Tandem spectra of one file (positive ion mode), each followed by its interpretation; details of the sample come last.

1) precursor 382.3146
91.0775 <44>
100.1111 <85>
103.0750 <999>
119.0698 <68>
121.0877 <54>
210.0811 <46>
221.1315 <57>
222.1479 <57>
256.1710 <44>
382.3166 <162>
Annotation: Low-mass fragments fit 119.0698 C5H11O3+, 103.0750 C5H11O2+, 100.1111 C6H14N+. No formula scored well. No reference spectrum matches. It comes off at 29.7 min.

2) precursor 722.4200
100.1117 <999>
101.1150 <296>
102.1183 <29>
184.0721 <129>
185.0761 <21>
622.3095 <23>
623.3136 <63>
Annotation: Low-mass fragments fit 100.1117 C6H14N+. Ranked ion formulas (unconfirmed): C35H65NO12P+ (score 0.28, explains 67%). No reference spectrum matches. It comes off at 31.0 min.

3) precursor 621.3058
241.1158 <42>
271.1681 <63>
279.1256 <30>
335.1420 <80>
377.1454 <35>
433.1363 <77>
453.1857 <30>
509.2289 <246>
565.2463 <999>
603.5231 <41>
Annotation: Likely formula C33H50O7P2 ([M+H]+, ion C33H51O7P2+). This scan alone may not settle the call. (p = 0.89). It comes off at 32.9 min.
Ranked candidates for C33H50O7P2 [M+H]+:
- CC(C)(C)c1ccc(OP2OCC3(CO2)COP(=O)(Oc2ccc(C(C)(C)C)cc2C(C)(C)C)OC3)c(C(C)(C)C)c1 (0.29)
- CC(C)(C)c1ccc(OP2(=O)OCC3(CO2)COP(=O)(c2ccc(C(C)(C)C)cc2C(C)(C)C)OC3)c(C(C)(C)C)c1 (in silico) (0.03)
- other (0.68)
Peak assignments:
- 271.1681 C18H23O2+
- 335.1420 C25H19O+
- 565.2463 C29H43O7P2+ loss of C4H8

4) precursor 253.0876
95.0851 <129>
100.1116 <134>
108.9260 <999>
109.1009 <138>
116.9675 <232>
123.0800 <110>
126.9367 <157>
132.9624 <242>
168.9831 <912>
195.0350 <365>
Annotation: Low-mass fragments fit 123.0800 C8H11O+, 109.1009 C8H13+, 95.0851 C7H11+. No formula scored well. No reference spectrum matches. It comes off at 28.3 min.

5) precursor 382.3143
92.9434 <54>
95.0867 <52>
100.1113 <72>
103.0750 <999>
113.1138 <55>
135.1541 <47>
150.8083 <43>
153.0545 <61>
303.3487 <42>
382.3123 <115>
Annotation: Low-mass fragments fit 153.0545 C8H9O3+, 103.0750 C5H11O2+, 100.1113 C6H14N+. No formula scored well. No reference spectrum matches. It comes off at 31.4 min.

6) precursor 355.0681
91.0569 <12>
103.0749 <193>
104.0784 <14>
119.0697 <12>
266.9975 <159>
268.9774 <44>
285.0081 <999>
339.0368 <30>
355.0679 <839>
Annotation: Likely siloxane background ion. (p = 0.95). It comes off at 32.3 min.

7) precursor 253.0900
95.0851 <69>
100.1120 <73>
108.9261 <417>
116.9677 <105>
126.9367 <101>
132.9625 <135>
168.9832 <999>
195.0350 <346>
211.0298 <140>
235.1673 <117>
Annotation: Low-mass fragments fit 95.0851 C7H11+. No formula scored well. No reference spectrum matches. It comes off at 29.5 min.

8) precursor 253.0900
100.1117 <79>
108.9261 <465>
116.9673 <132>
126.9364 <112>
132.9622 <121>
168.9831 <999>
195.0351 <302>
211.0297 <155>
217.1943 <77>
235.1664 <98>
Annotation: No formula scored well. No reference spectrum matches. It comes off at 31.1 min.

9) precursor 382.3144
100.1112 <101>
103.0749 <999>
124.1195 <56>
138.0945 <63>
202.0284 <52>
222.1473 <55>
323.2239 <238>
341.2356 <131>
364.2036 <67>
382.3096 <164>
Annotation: Low-mass fragments fit 103.0749 C5H11O2+, 100.1112 C6H14N+. No formula scored well. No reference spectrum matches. It comes off at 28.5 min.

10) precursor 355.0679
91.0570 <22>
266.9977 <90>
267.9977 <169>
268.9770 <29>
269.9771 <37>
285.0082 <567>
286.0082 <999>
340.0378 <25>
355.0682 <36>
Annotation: Likely siloxane background ion. This scan alone may not settle the call. (p = 0.93). It comes off at 27.1 min.

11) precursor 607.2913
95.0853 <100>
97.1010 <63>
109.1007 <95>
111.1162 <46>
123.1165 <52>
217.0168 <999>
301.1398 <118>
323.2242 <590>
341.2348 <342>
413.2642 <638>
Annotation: Low-mass fragments fit 123.1165 C9H15+, 109.1007 C8H13+, 97.1010 C7H13+, 95.0853 C7H11+. No formula scored well. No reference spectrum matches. It comes off at 28.1 min.

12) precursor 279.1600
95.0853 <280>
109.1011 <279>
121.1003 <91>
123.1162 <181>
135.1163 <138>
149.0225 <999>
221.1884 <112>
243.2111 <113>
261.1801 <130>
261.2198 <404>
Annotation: Low-mass fragments fit 135.1163 C10H15+, 123.1162 C9H15+, 121.1003 C9H13+, 109.1011 C8H13+, 95.0853 C7H11+. No formula scored well. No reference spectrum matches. It comes off at 27.7 min.

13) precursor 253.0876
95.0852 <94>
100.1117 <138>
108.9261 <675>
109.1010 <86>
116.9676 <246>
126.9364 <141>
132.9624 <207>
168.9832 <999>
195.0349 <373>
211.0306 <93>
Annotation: Low-mass fragments fit 109.1010 C8H13+, 95.0852 C7H11+. No formula scored well. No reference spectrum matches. It comes off at 33.7 min.

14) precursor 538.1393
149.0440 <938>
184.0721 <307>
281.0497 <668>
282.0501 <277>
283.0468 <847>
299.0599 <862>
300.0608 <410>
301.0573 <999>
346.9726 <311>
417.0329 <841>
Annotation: No formula scored well. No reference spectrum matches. It comes off at 27.5 min.

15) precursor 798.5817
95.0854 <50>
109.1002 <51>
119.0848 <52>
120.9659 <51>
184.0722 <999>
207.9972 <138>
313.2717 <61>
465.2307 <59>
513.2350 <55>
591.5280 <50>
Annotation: Low-mass fragments fit 119.0848 C9H11+, 109.1002 C8H13+, 95.0854 C7H11+. No formula scored well. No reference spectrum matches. It comes off at 28.1 min.

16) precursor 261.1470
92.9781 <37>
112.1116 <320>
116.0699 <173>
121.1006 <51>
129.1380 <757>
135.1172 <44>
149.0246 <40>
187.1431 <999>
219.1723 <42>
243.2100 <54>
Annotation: Tentative composition C16H21O3+. Another ion of the same compound would help confirm this. Much of the strong signal is not assigned to this ion. It comes off at 28.1 min.

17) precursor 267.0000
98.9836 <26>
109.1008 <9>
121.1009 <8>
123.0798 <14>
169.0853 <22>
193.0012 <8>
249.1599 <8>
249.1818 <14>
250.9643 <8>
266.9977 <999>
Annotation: Neutral losses: C2H2O3 to 193.0012. No formula scored well. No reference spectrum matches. It comes off at 32.5 min.

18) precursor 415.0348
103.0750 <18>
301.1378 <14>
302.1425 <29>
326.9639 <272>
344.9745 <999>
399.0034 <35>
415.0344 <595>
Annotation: Likely inorganic or metal-containing ion. (p = 0.80). It comes off at 29.1 min.

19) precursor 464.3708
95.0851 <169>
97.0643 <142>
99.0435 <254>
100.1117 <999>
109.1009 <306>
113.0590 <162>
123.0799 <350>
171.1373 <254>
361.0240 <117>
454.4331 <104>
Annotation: Tentative composition C28H50NO4+. This scan alone may not settle the call. (p = 0.73). It comes off at 27.7 min.
Peak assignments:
- 95.0851 C7H11+
- 97.0643 C6H9O+
- 99.0435 C5H7O2+
- 100.1117 C6H14N+
- 109.1009 C8H13+
- 113.0590 C6H9O2+
- 123.0799 C8H11O+
- 171.1373 C10H19O2+

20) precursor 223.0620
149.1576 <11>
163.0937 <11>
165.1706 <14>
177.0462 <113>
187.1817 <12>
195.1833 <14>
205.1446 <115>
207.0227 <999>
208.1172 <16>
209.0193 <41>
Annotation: Likely siloxane background ion. This scan alone may not settle the call. (p = 0.93). It comes off at 26.7 min.

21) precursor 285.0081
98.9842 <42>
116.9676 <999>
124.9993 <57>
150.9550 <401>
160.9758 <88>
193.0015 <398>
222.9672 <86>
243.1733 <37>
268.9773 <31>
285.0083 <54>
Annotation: Likely inorganic or metal-containing ion. (p = 0.80). It comes off at 26.8 min.

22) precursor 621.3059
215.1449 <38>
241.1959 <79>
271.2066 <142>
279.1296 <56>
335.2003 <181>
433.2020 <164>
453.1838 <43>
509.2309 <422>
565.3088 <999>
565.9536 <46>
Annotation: Composition C33H51O7P2+; not identified further. This scan alone may not settle the call. Much of the strong signal is not assigned to this ion. It comes off at 30.3 min.

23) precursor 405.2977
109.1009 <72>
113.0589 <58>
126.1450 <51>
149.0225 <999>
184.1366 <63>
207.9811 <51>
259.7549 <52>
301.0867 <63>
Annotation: Tentative composition C25H41O4+. (p = 0.73). It comes off at 29.6 min.
Peak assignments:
- 109.1009 C8H13+
- 113.0589 C6H9O2+
- 149.0225 C8H5O3+

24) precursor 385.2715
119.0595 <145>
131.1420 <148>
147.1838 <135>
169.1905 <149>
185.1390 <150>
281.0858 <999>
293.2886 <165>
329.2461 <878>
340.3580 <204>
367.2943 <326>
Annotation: Tentative composition C25H37O3+. Much of the strong signal is not assigned to this ion. It comes off at 33.4 min.

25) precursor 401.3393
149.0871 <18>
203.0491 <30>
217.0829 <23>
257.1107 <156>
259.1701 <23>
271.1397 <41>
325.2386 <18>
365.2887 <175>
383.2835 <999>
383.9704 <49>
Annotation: Composition C27H45O2+; not identified further. This scan alone may not settle the call. Much of the strong signal is not assigned to this ion. It comes off at 27.2 min.

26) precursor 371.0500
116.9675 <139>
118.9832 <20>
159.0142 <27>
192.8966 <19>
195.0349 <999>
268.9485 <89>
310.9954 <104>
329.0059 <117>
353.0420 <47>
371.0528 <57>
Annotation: Likely metal adduct ion. This scan alone may not settle the call. (p = 0.72). It comes off at 31.2 min.

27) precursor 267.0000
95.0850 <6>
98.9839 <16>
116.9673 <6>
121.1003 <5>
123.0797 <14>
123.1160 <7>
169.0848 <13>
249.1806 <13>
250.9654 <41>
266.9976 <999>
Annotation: No formula scored well. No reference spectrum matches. It comes off at 26.7 min.

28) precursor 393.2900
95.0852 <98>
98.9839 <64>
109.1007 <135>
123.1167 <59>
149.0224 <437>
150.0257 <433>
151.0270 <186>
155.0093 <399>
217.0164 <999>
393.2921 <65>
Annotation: Low-mass fragments fit 123.1167 C9H15+, 109.1007 C8H13+, 95.0852 C7H11+. No formula scored well. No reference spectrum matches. It comes off at 28.0 min.

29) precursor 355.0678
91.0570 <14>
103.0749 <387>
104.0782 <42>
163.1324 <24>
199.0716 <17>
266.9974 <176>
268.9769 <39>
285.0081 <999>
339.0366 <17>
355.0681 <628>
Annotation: Likely siloxane background ion. (p = 0.95). It comes off at 29.6 min.

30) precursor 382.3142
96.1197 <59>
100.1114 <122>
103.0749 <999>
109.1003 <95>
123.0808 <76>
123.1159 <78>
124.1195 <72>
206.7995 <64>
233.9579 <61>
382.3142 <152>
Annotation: Low-mass fragments fit 123.1159 C9H15+, 109.1003 C8H13+, 103.0749 C5H11O2+, 100.1114 C6H14N+. No formula scored well. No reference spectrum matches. It comes off at 33.5 min.

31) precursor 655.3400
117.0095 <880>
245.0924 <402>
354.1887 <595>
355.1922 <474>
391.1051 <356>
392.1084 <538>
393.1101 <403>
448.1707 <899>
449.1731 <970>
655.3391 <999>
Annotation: No formula scored well. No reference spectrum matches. It comes off at 30.1 min.

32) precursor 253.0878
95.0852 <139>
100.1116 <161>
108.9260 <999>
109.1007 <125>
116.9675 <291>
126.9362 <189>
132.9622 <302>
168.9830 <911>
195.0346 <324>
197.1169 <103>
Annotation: Low-mass fragments fit 109.1007 C8H13+, 95.0852 C7H11+. No formula scored well. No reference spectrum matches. It comes off at 27.2 min.

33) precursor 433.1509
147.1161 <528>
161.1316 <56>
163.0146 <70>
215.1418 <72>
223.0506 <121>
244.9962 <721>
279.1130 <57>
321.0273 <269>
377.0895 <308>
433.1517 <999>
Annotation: Neutral losses: C4H8 to 377.0895. Low-mass fragments fit 161.1316 C12H17+, 147.1161 C11H15+. Ranked ion formulas (unconfirmed): C19H31O7P2+ (score 0.26, explains 100%). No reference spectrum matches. It comes off at 30.7 min.

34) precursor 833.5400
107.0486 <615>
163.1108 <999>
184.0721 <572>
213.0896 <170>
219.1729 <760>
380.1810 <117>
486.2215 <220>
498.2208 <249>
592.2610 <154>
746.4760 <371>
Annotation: Low-mass fragments fit 107.0486 C7H7O+. No formula scored well. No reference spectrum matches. It comes off at 28.9 min.

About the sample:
Organism or sample type: Mus musculus
MS platform: LTQ Orbitrap Velos
Run details: material: lung; method: lipidomics LC-MS/MS positive mode, LTQ Orbitrap Velos; time: 4 days
Title: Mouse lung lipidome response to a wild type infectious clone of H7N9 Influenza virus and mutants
Keywords: omics, lipidomics, H7N9
Repository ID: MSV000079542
